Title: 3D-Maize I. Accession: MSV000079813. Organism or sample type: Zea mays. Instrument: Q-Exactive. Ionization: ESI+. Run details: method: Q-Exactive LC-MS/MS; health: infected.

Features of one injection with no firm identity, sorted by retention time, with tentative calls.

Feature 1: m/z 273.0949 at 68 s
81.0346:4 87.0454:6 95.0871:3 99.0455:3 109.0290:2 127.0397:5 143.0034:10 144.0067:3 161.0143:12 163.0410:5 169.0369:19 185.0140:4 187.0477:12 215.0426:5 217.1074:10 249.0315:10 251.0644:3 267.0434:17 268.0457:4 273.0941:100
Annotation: By mass alone: 109.0290 C6H5O2+.

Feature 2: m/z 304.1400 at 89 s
85.0290:36[C4H5O2+] 90.9489:6 97.0289:24[C5H5O2+] 109.0297:7 113.9652:10 114.0918:12[C6H12NO+] 127.0392:14[C6H7O3+] 131.9760:9 142.0863:100[C7H12NO2+] 143.0914:6 150.9916:23 184.0968:56[C9H14NO3+] 208.0965:14[C11H14NO3+ (loss of C2H8O4)] 250.1114:7 264.9862:16 283.0023:8
Annotation: Ion C13H22NO7+, likely [M+H]+ of C13H21NO7; structure open. This scan alone may not settle the call.

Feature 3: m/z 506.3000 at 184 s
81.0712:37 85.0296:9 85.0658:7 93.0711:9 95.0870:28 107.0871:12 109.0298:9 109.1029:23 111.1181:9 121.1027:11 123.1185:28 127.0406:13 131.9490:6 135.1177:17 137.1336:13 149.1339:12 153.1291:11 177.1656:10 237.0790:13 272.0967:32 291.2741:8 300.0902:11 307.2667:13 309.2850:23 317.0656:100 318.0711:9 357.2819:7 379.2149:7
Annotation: By mass alone: 137.1336 C10H17+, 135.1177 C10H15+, 85.0658 C5H9O+.

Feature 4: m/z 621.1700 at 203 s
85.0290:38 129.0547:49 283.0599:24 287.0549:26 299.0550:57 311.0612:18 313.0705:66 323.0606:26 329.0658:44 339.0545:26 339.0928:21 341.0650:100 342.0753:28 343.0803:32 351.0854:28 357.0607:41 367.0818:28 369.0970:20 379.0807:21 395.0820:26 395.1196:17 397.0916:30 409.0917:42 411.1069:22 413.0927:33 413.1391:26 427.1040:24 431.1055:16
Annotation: By mass alone: 85.0290 C4H5O2+.

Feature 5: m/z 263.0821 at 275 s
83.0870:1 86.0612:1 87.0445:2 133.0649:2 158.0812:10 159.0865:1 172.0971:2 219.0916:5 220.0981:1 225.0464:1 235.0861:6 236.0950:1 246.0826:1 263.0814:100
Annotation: Neutral losses: CO2 to 219.0916.

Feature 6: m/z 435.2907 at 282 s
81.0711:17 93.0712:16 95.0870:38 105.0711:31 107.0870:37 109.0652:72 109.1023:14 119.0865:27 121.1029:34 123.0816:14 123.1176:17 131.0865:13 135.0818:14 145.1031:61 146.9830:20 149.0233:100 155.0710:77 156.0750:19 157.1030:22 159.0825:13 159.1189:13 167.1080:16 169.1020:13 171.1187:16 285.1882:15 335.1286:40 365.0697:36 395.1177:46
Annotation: By mass alone: 169.1020 C13H13+, 155.0710 C8H11O3+, 131.0865 C10H11+, 123.1176 C9H15+, 119.0865 C9H11+, 109.0652 C7H9O+.

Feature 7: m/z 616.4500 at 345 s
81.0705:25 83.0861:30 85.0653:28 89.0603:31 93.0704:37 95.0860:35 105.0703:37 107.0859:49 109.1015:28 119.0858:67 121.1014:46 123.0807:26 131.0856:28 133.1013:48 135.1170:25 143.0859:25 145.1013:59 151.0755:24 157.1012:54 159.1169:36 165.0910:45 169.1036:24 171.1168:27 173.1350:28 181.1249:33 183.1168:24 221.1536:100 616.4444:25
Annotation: By mass alone: 171.1168 C13H15+, 159.1169 C12H15+, 157.1012 C12H13+, 145.1013 C11H13+, 143.0859 C11H11+, 135.1170 C10H15+, 133.1013 C10H13+, 131.0856 C10H11+, 123.0807 C8H11O+, 121.1014 C9H13+, 119.0858 C9H11+, 109.1015 C8H13+, 107.0859 C8H11+, 105.0703 C8H9+, 95.0860 C7H11+, 93.0704 C7H9+, 89.0603 C4H9O2+, 85.0653 C5H9O+, 83.0861 C6H11+, 81.0705 C6H9+.

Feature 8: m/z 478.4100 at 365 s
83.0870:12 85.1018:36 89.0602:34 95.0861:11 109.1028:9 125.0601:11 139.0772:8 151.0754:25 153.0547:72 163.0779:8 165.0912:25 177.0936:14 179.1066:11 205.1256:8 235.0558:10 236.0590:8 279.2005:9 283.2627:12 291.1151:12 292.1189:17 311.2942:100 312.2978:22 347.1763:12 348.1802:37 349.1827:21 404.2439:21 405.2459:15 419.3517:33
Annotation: Tentative composition C26H56NO6+. Much of the strong signal is not assigned to this ion.

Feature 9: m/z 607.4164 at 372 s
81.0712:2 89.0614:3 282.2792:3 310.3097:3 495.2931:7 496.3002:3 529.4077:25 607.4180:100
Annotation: Ion formula C33H60NaO8+; adduct and structure open. Another ion of the same compound would help confirm this.

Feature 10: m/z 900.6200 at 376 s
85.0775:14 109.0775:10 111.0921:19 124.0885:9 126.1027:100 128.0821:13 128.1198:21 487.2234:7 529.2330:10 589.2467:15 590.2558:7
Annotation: By mass alone: 128.0821 C5H10N3O+, 126.1027 C6H12N3+, 111.0921 C6H11N2+.

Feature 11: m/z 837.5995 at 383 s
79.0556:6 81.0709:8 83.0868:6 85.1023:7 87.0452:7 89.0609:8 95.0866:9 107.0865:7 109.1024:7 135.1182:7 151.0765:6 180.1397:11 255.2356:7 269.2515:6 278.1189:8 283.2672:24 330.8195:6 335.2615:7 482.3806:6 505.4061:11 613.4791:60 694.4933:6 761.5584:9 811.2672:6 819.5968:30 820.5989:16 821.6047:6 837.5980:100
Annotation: By mass alone: 151.0765 C9H11O2+, 107.0865 C8H11+.

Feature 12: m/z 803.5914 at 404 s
79.0554:2[C6H7+] 81.0709:3[C6H9+] 85.1019:2[C6H13+] 86.0979:7 87.0453:4 89.0609:3 95.0863:4[C7H11+] 99.0814:2[C6H11O+] 101.0602:15[C5H9O2+] 107.0868:2 109.1026:2 117.0920:2[C6H13O2+] 121.1025:2 123.1179:2[C9H15+] 146.9837:11[C4H4O4P+] 151.0767:3[C9H11O2+] 184.0758:7[C12H10NO+] 309.2781:20[C20H37O2+] 447.3480:2[C28H47O4+] 521.3128:4 522.3128:13 523.3239:3 617.6674:2 619.4817:2 621.4958:3 630.3971:2 744.4780:2 803.5889:100[precursor]
Annotation: Tentative composition C43H84N2O9P+.

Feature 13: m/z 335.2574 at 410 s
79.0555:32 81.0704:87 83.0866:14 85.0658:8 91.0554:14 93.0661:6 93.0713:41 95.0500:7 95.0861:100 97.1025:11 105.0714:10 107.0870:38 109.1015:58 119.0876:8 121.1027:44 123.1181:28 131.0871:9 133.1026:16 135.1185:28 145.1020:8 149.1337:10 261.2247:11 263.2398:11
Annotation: By mass alone: 145.1020 C11H13+, 109.1015 C8H13+, 95.0861 C7H11+, 95.0500 C6H7O+, 81.0704 C6H9+. Tentative formulas, best first: C21H35O3+ (score 0.22, explains 30%).
